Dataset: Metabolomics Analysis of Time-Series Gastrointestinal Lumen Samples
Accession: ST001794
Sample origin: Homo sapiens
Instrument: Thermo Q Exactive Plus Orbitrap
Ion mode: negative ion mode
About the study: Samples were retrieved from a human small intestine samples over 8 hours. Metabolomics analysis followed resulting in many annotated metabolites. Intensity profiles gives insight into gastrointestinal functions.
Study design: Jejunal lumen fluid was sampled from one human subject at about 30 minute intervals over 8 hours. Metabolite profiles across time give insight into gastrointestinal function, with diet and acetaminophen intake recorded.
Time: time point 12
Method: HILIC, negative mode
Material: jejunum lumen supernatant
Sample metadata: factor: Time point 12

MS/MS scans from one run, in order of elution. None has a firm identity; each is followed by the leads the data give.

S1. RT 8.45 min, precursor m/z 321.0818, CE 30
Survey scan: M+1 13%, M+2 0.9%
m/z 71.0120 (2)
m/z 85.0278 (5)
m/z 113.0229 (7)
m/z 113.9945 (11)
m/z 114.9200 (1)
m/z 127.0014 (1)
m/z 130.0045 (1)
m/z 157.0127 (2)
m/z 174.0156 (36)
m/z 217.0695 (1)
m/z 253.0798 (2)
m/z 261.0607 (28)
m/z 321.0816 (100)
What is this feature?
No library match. Ranked ion formulas (unconfirmed): C13H13N4O6- (96% of fragment height). By mass alone: 113.0229 C5H5O3-.

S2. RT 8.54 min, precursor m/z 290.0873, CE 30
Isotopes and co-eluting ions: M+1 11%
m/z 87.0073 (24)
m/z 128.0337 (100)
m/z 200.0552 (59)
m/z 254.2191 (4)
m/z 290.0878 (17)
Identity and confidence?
Likely formula C11H17NO8 ([M-H]-, ion C11H16NO8-). A better scan would help confirm this.
Candidates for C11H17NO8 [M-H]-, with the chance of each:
- O=C(O)C1CCC(=O)N1C1OC(CO)C(O)C(O)C1O (in silico): 0.11
- N-Fructosyl pyroglutamate, O=C(O)C1CCC(=O)N1CC1(O)OC(CO)C(O)C1O: 0.07
- O=C(O)C1CCC(=O)N1CC1(O)OCC(O)C(O)C1O: 0.06
- O=C(O)C1CCC(=O)N1C1(CO)OC(CO)C(O)C1O: 0.05
- something else: 0.71
Annotated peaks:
- 290.0878 C11H16NO8- precursor
- 200.0552 C8H10NO5- loss of C3H6O3
- 128.0337 C5H6NO3-
- 87.0073 C3H3O3-

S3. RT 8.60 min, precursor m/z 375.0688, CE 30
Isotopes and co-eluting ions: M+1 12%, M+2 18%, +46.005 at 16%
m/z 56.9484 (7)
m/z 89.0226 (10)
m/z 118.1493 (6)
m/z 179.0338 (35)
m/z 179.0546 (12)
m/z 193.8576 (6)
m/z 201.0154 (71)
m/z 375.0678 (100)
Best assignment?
[M+Na-2H]- of C16H18O9; probably Chlorogenic Acid, O=C(C=Cc1ccc(O)c(O)c1)OC1CC(O)(C(=O)O)CC(O)C1O or a near isomer. Another ion of the same compound would help confirm this.
Annotated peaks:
- 375.0678 C16H16NaO9- precursor
- 201.0154 C9H6NaO4-
- 179.0546 C6H11O6-
- 179.0338 C9H7O4-
- 89.0226 C3H5O3-

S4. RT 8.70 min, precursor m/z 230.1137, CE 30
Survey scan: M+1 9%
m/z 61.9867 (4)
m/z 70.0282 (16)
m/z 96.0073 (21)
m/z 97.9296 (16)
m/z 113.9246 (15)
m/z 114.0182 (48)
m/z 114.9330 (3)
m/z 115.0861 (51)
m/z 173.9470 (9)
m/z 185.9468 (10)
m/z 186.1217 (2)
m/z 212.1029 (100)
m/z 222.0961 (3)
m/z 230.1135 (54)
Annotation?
Ion formula probably C9H16N3O4-. Another ion of the same compound would help confirm this.
Annotated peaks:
- 230.1135 C9H16N3O4- precursor
- 212.1029 C9H14N3O3- loss of H2O
- 115.0861 C5H11N2O-
- 114.0182 C4H4NO3-
- 96.0073 C4H2NO2-
- 70.0282 C3H4NO-

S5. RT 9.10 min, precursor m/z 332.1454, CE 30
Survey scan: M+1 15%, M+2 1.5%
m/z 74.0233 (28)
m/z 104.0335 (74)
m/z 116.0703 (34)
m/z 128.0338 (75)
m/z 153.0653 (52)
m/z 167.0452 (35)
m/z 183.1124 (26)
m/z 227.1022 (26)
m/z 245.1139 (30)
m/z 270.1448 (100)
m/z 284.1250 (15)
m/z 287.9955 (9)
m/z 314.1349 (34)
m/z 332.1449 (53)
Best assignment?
The ion is C13H22N3O7-.
Annotated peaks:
- 332.1449 C13H22N3O7- precursor
- 227.1022 C10H15N2O4-
- 183.1124 C9H15N2O2-
- 167.0452 C7H7N2O3-
- 153.0653 C7H9N2O2-
- 128.0338 C5H6NO3-
- 116.0703 C5H10NO2-
- 104.0335 C3H6NO3-
- 74.0233 C2H4NO2-

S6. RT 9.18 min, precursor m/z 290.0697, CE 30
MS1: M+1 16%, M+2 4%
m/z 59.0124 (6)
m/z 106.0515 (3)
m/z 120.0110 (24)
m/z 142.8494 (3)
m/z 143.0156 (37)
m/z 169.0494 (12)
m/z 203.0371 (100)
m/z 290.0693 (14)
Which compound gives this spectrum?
Likely formula C11H17NO6S ([M-H]-, ion C11H16NO6S-). Class: Carboxylic acids and derivatives.
Candidates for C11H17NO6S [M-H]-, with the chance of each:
- Hawkinsin, NC(CSC1CC(O)C=CC1(O)CC(=O)O)C(=O)O: 0.44
- CC(=O)OC1(O)C=CC(O)CC1SCC(N)C(=O)O: 0.09
- something else: 0.47
Annotated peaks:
- 290.0693 C11H16NO6S- precursor
- 203.0371 C8H11O4S- loss of C3H5NO2
- 169.0494 C8H9O4-
- 143.0156 C6H7O2S-
- 120.0110 C3H6NO2S-
- 59.0124 C2H3O2-

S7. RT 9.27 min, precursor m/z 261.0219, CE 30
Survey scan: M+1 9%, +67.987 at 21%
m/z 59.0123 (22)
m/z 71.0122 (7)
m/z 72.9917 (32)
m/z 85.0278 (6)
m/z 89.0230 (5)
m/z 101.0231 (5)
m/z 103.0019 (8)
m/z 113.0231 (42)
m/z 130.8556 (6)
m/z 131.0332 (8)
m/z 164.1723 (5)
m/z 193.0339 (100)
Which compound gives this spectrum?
[M-H+HCOONa]- of C6H10O7; a weak lead is 2,3,4,5-tetrahydroxy-6-oxohexanoic acid, O=CC(O)C(O)C(O)C(O)C(=O)O or something close to it. Another ion of the same compound would help confirm this.
Annotated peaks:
- 193.0339 C6H9O7- loss of CHNaO2
- 131.0332 C5H7O4-
- 113.0231 C5H5O3-
- 103.0019 C3H3O4-
- 101.0231 C4H5O3-
- 89.0230 C3H5O3-
- 85.0278 C4H5O2-
- 72.9917 C2HO3-
- 71.0122 C3H3O2-

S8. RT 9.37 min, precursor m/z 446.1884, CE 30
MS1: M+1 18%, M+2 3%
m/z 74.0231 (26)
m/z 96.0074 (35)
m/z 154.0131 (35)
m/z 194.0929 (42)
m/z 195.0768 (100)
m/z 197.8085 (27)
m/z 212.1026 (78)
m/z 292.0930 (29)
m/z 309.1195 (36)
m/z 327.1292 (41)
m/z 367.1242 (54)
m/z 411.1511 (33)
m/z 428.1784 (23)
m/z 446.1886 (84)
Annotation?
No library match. Formula: undetermined. By mass alone: 154.0131 C6H4NO4-, 96.0074 C4H2NO2-.

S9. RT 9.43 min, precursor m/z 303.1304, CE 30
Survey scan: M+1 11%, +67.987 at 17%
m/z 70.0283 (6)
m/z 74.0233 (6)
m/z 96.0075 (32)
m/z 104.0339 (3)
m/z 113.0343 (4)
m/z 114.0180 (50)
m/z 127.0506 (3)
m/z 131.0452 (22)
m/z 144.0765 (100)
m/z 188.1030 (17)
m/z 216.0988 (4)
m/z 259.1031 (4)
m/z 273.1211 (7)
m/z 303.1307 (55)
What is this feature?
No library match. Ranked ion formulas (unconfirmed): C11H19N4O6- (92% of fragment height). If right, neutral C11H20N4O6, [M-H]-. Under C11H19N4O6-: assigned ions: 259.1031 C9H15N4O5-, 188.1030 C7H14N3O3-, 144.0765 C5H10N3O2-, 131.0452 C4H7N2O3-, 114.0180 C4H4NO3-, 96.0075 C4H2NO2-, 74.0233 C2H4NO2-, 70.0283 C3H4NO-.

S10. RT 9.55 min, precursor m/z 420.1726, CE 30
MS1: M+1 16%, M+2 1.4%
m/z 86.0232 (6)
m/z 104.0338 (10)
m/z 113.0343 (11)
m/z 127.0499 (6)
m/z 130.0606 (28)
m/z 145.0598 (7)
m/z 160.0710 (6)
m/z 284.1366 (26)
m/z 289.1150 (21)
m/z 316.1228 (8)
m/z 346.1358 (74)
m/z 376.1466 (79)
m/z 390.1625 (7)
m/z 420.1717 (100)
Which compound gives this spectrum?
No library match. Formula: undetermined. By mass alone: 145.0598 C5H9N2O3-, 127.0499 C5H7N2O2-, 113.0343 C4H5N2O2-, 104.0338 C3H6NO3-, 86.0232 C3H4NO2-.

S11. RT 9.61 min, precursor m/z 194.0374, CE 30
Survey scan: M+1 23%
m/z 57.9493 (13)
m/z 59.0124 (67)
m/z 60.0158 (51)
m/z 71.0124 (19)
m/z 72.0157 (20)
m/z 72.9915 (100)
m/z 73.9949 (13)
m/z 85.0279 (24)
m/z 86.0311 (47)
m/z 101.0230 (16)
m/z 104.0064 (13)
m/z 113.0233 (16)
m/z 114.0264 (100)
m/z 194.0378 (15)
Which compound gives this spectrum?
Ion formula probably C6H9O7-. The selected precursor is its M+1 isotope peak.

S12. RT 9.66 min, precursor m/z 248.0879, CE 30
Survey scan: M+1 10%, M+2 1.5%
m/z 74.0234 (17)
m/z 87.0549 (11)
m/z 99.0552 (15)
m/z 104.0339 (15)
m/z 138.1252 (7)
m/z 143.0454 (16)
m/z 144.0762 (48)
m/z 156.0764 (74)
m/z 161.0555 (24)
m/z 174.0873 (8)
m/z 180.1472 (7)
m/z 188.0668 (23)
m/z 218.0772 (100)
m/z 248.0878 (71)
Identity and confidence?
The ion is C8H14N3O6-. Class: Polypeptides.
Annotated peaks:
- 248.0878 C8H14N3O6- precursor
- 174.0873 C6H12N3O3- loss of C2H2O3
- 161.0555 C5H9N2O4- loss of C3H5NO2
- 156.0764 C6H10N3O2- loss of C2H4O4
- 144.0762 C5H10N3O2-
- 143.0454 C5H7N2O3-
- 104.0339 C3H6NO3-
- 99.0552 C4H7N2O-
- 87.0549 C3H7N2O-
- 74.0234 C2H4NO2-

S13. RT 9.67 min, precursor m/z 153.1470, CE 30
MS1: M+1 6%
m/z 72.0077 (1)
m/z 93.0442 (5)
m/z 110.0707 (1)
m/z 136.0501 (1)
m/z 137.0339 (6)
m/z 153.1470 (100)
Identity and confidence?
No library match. Formula: undetermined.

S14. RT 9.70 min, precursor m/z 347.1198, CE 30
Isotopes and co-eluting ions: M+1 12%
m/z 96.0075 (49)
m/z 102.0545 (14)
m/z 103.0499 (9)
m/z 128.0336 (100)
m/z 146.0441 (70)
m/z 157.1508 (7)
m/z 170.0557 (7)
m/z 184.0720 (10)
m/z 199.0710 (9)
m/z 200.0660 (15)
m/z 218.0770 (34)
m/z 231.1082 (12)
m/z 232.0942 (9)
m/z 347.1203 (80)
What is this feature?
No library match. Ranked ion formulas (unconfirmed): C12H19N4O8- (88% of fragment height). If right, neutral C12H20N4O8, [M-H]-. Under C12H19N4O8-: main product ions: 231.1082 C8H15N4O4-, 218.0770 C7H12N3O5-, 200.0660 C7H10N3O4-, 199.0710 C8H11N2O4-, 170.0557 C6H8N3O3-, 146.0441 C5H8NO4-, 128.0336 C5H6NO3-, 103.0499 C3H7N2O2-, 102.0545 C4H8NO2-, 96.0075 C4H2NO2-. Losses from the precursor: C5H7NO3 to 218.0770.

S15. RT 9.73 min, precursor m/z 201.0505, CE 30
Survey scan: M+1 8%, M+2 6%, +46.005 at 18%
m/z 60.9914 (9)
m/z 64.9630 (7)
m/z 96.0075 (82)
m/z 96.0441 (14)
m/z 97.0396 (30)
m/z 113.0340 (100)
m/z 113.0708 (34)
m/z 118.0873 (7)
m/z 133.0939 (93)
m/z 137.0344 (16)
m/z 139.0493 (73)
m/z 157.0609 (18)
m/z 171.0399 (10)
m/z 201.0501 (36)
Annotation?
Ion formula probably C7H9N2O5-.
Candidates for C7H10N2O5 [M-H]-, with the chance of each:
- NC1CC(=O)N(C(CO)C(=O)O)C1=O: 0.09
- C=C(NC(=O)C(N)CC(=O)O)C(=O)O (in silico): 0.06
- 2-amino-3-(2,5-dioxomorpholin-4-yl)propanoic acid, NC(CN1CC(=O)OCC1=O)C(=O)O: 0.04
- 5-(carboxymethyl)-6-oxopiperazine-2-carboxylic acid, O=C(O)CC1NCC(C(=O)O)NC1=O: 0.04
- something else: 0.77
Annotated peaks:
- 201.0501 C7H9N2O5- precursor
- 171.0399 C6H7N2O4- loss of CH2O
- 157.0609 C6H9N2O3- loss of CO2
- 139.0493 C6H7N2O2- loss of CH2O3
- 137.0344 C6H5N2O2- loss of CH2O2 + H2O
- 113.0708 C5H9N2O- loss of C2O4
- 113.0340 C4H5N2O2- loss of C3H4O3
- 97.0396 C4H5N2O-
- 96.0441 C5H6NO-
- 96.0075 C4H2NO2-

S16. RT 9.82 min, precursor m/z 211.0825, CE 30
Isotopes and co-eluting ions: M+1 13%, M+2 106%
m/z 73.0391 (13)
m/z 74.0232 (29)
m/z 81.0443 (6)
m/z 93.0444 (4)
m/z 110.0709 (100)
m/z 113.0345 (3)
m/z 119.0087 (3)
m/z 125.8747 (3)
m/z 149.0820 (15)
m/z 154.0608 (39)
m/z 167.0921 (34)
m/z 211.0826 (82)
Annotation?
[M-H]- of C8H12N4O3; probably Gly-his, NCC(=O)NC(Cc1cnc[nH]1)C(=O)O or a near isomer. Class: Carboxylic acids and derivatives.
Candidates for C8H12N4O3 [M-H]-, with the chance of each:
- Gly-his, NCC(=O)NC(Cc1cnc[nH]1)C(=O)O: 0.77
- something else: 0.23
Annotated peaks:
- 211.0826 C8H11N4O3- precursor
- 167.0921 C7H11N4O- loss of CO2
- 154.0608 C6H8N3O2- loss of C2H3NO
- 149.0820 C7H9N4- loss of CH2O3
- 110.0709 C5H8N3-
- 93.0444 C5H5N2-
- 81.0443 C4H5N2-
- 74.0232 C2H4NO2-
- 73.0391 C2H5N2O-

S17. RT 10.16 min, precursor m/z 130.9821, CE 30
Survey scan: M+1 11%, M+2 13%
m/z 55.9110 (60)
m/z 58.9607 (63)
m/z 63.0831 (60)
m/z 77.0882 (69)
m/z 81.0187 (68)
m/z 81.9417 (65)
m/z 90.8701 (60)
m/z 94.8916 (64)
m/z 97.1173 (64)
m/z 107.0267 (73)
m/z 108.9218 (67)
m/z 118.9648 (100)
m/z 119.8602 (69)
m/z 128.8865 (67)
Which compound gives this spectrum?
Reads as inorganic or metal-containing ion.
